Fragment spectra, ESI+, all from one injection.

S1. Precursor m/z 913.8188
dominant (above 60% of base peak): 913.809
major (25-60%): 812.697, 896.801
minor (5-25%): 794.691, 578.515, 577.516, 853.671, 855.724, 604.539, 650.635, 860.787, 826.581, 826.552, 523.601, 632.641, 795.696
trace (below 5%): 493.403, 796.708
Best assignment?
Best ion formula, uncertain: C59H109O6+. Elutes at 503 s.

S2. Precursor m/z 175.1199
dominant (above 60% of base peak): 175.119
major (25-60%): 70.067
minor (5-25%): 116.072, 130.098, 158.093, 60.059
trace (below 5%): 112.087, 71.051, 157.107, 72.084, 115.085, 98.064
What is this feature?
Mass differences fit CH3NO to 130.098. Low-mass fragments fit 158.093 C6H12N3O2+, 116.072 C5H10NO2+, 112.087 C5H10N3+. No formula scored well. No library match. Elutes at 540 s.

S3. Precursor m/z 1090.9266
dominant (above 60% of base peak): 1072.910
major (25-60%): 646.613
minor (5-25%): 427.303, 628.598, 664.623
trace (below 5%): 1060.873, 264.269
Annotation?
[M+H]+ of C66H123NO10; a weak lead is CCCCCCC=CCCCCCCCCCC(=O)OC1C(OCC(NC(=O)C(O)CCCCCCCCCCCCCCC=CCCCCCCCC)C(O)C=CCCCCCCCCCCC)OC(CO)C(O)C1O or something close to it. Class: Sphingolipids. (p = 0.53). Elutes at 583 s.
Peak formulas, by exact mass: m/z 1072.910 C66H122NO9+ loss of H2O | m/z 664.623 C42H82NO4+ | m/z 646.613 C42H80NO3+
Chance of each structure for C66H123NO10 [M+H]+: CCCCCCC=CCCCCCCCCCC(=O)OC1C(OCC(NC(=O)C(O)CCCCCCCCCCCCC=CCCCCCCCC)C(O)C=CCCCCCCCCCCCCC)OC(CO)C(O)C1O: 0.30 | CCCCCCC=CCCCCCCCCCC(=O)OC1C(OCC(NC(=O)C(O)CCCCCCCCCCCCCCC=CCCCCCCCC)C(O)C=CCCCCCCCCCCC)OC(CO)C(O)C1O: 0.05 | something else: 0.65

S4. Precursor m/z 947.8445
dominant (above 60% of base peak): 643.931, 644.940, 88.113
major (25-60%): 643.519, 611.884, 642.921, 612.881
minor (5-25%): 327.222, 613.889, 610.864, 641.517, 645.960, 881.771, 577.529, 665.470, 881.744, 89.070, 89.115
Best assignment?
Low-mass fragments fit 89.070 C3H9N2O+, 88.113 C5H14N+. No formula scored well. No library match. Elutes at 639 s.

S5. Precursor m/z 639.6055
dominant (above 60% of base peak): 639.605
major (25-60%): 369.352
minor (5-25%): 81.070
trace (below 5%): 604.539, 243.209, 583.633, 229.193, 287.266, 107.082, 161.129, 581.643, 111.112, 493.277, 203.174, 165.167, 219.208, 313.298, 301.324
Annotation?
Low-mass fragments fit 81.070 C6H9+. Candidate ion formulas, none certain: C44H79O2+ 0.39. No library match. Elutes at 666 s.

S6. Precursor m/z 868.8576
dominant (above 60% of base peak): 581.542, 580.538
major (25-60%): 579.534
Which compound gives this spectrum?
Best ion formula, uncertain: C55H112NO5+. The selected precursor is its M+2 isotope peak. Elutes at 682 s.

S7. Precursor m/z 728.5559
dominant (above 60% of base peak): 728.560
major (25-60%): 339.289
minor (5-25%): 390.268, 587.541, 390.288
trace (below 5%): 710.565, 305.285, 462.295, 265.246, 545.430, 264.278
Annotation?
Best ion formula, uncertain: C41H79NO7P+. Class: Glycerophospholipids. This scan alone may not settle the call. (p = 0.89). Elutes at 703 s.
Peak formulas, by exact mass: m/z 728.560 precursor | m/z 587.541 C39H71O3+ | m/z 339.289 C21H39O3+ | m/z 305.285 C21H37O+

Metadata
Organism: Mus musculus
Study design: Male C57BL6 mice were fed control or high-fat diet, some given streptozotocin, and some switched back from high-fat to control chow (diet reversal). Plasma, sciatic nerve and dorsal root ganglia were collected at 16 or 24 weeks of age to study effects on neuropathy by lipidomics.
This injection: time: 24 weeks of age; strain: C57BL/6; material: dorsal root ganglia; treatment: high-fat diet plus streptozotocin, diet reversed to control
Project: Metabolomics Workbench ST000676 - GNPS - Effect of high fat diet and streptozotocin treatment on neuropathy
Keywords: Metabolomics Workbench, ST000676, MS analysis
